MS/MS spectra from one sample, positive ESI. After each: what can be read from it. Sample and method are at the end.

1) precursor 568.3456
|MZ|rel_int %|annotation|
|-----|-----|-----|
|70.065|5|C4H8N+|
|115.088|8||
|129.099|7||
|169.133|13|C9H17N2O+|
|198.125|8||
|226.118|38|C10H16N3O3+|
|257.158|10||
|258.143|10|C11H20N3O4+|
|275.168|9||
|323.199|7||
|337.187|7||
|372.225|100||
|373.227|21||
|471.287|6||
|568.349|26|C26H46N7O7+ (precursor)|
ID: [M+H]+ of C26H45N7O7; probably CC(C)C(NC(=O)C1CCCN1)C(=O)N1CCCC1C(=O)NC(CCC(N)=O)C(=O)NC(CCCCN)C(=O)O or a near isomer. Likely class: Polypeptides. Retention time: 2.8 min.
Ranked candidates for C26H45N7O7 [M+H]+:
  CC(C)C(NC(=O)C1CCCN1)C(=O)N1CCCC1C(=O)NC(CCC(N)=O)C(=O)NC(CCCCN)C(=O)O, p=0.74
  other, p=0.26

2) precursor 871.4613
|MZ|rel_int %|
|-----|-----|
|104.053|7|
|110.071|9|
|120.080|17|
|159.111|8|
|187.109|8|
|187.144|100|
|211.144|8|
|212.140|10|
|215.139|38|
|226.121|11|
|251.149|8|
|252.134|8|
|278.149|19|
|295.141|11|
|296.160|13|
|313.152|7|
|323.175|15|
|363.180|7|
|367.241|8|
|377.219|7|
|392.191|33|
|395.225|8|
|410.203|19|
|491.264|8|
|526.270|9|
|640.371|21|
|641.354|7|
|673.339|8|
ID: Low-mass fragments fit 120.080 C8H10N+, 110.071 C5H8N3+. Possible markers: 120.080 (phenylalanine immonium). Retention time: 5.3 min.

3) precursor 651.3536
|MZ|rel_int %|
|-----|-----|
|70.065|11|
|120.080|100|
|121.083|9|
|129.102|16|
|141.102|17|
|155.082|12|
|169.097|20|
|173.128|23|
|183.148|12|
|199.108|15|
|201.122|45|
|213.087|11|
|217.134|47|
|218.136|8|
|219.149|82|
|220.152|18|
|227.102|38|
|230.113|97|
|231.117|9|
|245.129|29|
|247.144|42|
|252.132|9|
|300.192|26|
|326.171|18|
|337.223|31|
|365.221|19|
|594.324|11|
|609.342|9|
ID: Low-mass fragments fit 141.102 C7H13N2O+, 129.102 C6H13N2O+, 120.080 C8H10N+, 70.065 C4H8N+. Possible markers: 120.080 (phenylalanine immonium). Retention time: 4.1 min.

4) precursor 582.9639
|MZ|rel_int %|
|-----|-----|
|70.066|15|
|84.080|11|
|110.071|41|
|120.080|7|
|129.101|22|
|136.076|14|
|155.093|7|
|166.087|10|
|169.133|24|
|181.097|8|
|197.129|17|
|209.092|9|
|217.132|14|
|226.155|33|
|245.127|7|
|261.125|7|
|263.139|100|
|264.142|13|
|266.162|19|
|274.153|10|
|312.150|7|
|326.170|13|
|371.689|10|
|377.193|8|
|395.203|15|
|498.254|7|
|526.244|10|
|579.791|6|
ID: Low-mass fragments fit 169.133 C9H17N2O+, 136.076 C8H10NO+, 120.080 C8H10N+, 84.080 C5H10N+, 70.066 C4H8N+. Retention time: 3.9 min.

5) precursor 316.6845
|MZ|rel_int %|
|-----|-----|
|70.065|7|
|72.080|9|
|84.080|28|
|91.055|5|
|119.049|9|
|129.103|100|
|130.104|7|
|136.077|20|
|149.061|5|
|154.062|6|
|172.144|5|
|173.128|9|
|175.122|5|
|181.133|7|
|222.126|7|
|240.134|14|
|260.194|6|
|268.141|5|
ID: Low-mass fragments fit 84.080 C5H10N+, 72.080 C4H10N+, 70.065 C4H8N+. Possible markers: 84.080 (lysine or pipecolate immonium). Retention time: 2.2 min.

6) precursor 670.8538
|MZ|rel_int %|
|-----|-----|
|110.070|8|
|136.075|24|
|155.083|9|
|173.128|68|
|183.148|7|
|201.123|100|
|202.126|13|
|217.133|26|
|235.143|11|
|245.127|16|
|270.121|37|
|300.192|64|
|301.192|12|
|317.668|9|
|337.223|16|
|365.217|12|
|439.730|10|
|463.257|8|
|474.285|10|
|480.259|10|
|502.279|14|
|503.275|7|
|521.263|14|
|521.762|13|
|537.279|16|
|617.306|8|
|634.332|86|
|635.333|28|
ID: Low-mass fragments fit 136.075 C8H10NO+, 110.070 C5H8N3+. Possible markers: 136.075 (tyrosine immonium). Retention time: 3.8 min.

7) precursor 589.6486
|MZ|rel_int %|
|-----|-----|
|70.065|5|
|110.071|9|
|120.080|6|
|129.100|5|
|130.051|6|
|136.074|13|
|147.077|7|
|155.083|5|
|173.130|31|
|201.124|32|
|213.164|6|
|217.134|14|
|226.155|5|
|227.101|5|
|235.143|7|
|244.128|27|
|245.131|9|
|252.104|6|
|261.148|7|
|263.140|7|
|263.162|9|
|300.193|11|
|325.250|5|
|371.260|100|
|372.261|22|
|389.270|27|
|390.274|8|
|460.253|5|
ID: Low-mass fragments fit 120.080 C8H10N+, 70.065 C4H8N+. Retention time: 3.9 min.

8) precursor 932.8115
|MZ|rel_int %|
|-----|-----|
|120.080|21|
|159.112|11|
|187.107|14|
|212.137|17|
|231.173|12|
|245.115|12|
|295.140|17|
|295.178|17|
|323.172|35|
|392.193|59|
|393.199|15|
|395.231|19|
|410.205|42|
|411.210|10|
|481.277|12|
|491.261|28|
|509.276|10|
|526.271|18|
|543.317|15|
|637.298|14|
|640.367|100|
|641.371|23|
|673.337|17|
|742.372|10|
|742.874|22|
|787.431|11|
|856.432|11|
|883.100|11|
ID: Low-mass fragments fit 120.080 C8H10N+. Possible markers: 120.080 (phenylalanine immonium). Retention time: 4.3 min.

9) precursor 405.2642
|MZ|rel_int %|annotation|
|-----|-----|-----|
|143.085|23|C11H11+|
|145.100|45|C11H13+|
|147.116|18|C11H15+|
|157.100|24|C12H13+|
|159.117|23|C12H15+|
|169.102|18||
|171.116|49|C13H15+|
|173.133|19||
|197.132|44|C15H17+|
|215.143|22|C15H19O+|
|223.148|25||
|225.162|33|C17H21+|
|229.157|22|C16H21O+|
|241.157|22|C17H21O+|
|261.147|52|C16H21O3+|
|279.211|18||
|287.165|52||
|297.223|26||
|301.179|18|C19H25O3+|
|305.227|21||
|313.177|26||
|323.237|52|C23H31O+|
|327.196|20|C21H27O3+|
|341.246|26|C23H33O2+|
|351.232|20|C24H31O2+|
|369.244|100||
|370.246|22||
|387.253|49|C24H35O4+|
ID: Ion formula C24H37O5+; adduct and structure open. Likely class: Steroids and steroid derivatives. Retention time: 4.2 min.
Ranked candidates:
  CC(CCC(=O)O)C1CCC2C3C(=CC(=O)C12C)C1(C)CCC(O)CC1CC3O as [M+H]+, p=0.10
  CC(CC(O)C(=O)O)C1CCC2C3C(=O)CC4CC(O)CCC4(C)C3CC(O)C12C as [M+H-H2O]+ (in silico), p=0.10
  other, p=0.80

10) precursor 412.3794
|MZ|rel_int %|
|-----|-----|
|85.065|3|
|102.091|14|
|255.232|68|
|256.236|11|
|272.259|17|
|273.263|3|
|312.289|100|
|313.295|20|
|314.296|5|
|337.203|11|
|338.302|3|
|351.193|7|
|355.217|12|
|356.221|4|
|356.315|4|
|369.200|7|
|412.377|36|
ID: Ion formula C25H50NO3+; adduct and structure open. A better scan would help confirm this. Retention time: 6.8 min.

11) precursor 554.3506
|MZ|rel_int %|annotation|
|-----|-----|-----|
|81.070|1||
|123.115|3||
|126.023|23||
|135.079|3||
|151.075|100|C9H11O2+|
|152.078|13||
|161.094|2||
|175.111|9|C12H15O+|
|177.091|4||
|189.125|6|C13H17O+|
|191.107|23||
|192.109|3||
|205.123|9||
|206.126|2||
|219.136|1||
|279.272|3||
|291.272|3||
|383.333|1||
|401.339|2||
|404.285|7||
|405.290|2||
|411.327|2||
|412.328|1||
|416.285|3||
|417.285|1||
|429.335|7|C28H45O3+|
|430.346|2||
|536.341|1||
ID: Ion formula C30H52NO6S+; adduct and structure open. Likely class: Prenol lipids. A better scan would help confirm this. Retention time: 6.8 min.

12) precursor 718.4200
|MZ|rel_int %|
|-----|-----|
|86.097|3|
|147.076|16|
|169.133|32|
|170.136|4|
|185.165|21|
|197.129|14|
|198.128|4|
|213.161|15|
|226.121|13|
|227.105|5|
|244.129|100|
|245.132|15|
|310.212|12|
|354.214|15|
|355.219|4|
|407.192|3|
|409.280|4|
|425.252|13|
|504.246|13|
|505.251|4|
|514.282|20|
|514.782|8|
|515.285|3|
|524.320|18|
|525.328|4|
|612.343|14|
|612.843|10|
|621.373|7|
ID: Low-mass fragments fit 169.133 C9H17N2O+, 147.076 C5H11N2O3+. Retention time: 3.4 min.

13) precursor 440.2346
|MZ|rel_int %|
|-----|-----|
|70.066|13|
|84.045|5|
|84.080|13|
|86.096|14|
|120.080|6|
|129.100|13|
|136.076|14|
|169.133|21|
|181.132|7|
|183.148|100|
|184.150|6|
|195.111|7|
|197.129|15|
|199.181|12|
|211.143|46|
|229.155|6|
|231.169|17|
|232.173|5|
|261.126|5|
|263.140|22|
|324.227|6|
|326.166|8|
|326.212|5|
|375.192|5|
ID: Low-mass fragments fit 169.133 C9H17N2O+, 136.076 C8H10NO+, 120.080 C8H10N+, 86.096 C5H12N+, 84.080 C5H10N+, 70.066 C4H8N+. Retention time: 3.4 min.

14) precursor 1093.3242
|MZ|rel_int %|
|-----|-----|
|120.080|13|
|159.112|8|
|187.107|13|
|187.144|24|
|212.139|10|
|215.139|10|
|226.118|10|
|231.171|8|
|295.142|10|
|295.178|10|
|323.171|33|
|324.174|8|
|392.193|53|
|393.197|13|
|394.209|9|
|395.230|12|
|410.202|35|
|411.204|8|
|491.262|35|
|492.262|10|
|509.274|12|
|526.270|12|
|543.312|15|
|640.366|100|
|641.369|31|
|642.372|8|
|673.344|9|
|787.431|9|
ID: Low-mass fragments fit 159.112 C7H15N2O2+, 120.080 C8H10N+. Retention time: 4.9 min.

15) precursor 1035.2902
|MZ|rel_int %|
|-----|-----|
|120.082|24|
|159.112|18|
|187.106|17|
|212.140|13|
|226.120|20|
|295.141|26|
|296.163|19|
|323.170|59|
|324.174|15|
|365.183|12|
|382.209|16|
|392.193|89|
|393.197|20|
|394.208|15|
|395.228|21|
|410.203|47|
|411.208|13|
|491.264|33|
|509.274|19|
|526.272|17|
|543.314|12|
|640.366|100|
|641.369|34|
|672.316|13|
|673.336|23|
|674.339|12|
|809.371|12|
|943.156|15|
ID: Low-mass fragments fit 159.112 C7H15N2O2+. Retention time: 5.0 min.

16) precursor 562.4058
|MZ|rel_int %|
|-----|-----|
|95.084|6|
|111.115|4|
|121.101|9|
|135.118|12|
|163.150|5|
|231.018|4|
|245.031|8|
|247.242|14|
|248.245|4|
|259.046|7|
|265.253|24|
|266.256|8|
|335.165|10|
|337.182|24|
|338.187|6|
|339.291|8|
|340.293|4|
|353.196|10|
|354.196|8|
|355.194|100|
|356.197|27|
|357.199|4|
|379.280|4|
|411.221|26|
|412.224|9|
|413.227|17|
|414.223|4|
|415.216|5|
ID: Low-mass fragments fit 121.101 C9H13+, 95.084 C7H11+. Retention time: 8.1 min.

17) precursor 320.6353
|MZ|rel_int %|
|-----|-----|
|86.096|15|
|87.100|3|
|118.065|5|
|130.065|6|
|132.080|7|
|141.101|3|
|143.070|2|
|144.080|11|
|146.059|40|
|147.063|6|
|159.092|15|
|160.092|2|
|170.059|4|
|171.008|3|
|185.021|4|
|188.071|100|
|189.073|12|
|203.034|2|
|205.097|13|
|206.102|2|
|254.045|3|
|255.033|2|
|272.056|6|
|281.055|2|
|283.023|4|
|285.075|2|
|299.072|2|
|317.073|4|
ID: Low-mass fragments fit 118.065 C8H8N+, 86.096 C5H12N+. Retention time: 3.2 min.

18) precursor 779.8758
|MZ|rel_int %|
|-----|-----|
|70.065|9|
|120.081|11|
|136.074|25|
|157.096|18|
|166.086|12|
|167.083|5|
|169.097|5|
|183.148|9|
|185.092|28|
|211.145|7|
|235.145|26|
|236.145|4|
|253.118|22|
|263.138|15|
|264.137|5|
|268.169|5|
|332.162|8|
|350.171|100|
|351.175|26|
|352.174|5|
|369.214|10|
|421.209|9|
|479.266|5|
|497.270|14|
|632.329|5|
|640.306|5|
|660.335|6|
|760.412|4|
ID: Low-mass fragments fit 166.086 C9H12NO2+, 120.081 C8H10N+, 70.065 C4H8N+. Retention time: 3.8 min.

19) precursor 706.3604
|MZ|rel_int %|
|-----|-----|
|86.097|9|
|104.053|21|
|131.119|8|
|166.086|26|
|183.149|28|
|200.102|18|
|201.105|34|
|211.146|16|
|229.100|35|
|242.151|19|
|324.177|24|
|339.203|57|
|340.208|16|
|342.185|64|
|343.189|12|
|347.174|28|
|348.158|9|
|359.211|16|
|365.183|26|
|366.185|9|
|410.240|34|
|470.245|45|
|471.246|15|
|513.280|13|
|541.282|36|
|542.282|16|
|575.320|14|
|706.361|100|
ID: Low-mass fragments fit 166.086 C9H12NO2+. Retention time: 3.6 min.

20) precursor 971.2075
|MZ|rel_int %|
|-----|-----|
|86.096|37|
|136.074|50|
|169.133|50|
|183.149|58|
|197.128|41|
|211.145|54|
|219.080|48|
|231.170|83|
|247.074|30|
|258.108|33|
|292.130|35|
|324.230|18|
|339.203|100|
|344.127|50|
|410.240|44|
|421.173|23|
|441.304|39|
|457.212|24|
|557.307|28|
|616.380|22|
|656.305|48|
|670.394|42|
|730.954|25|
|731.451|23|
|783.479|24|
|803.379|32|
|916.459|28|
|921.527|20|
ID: Low-mass fragments fit 169.133 C9H17N2O+, 86.096 C5H12N+. Possible markers: 86.096 (leucine or isoleucine immonium). Retention time: 5.2 min.

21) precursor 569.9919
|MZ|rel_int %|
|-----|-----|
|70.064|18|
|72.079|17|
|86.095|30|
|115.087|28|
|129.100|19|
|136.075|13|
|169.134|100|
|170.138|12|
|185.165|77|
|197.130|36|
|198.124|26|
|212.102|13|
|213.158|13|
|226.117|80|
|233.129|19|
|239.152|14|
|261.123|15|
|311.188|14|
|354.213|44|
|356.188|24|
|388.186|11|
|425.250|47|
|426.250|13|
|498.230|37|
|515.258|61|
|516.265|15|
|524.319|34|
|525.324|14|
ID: Low-mass fragments fit 169.134 C9H17N2O+, 136.075 C8H10NO+, 115.087 C5H11N2O+, 86.095 C5H12N+, 70.064 C4H8N+. Possible markers: 86.095 (leucine or isoleucine immonium), 70.064 (proline immonium). Retention time: 3.2 min.

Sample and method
Sample origin: Mus musculus
Mass spectrometer: impact
Study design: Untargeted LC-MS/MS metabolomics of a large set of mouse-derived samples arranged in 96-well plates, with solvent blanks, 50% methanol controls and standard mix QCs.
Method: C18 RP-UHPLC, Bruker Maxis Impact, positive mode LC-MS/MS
Keywords: GNPS, Metabolomics, mus musculus
MassIVE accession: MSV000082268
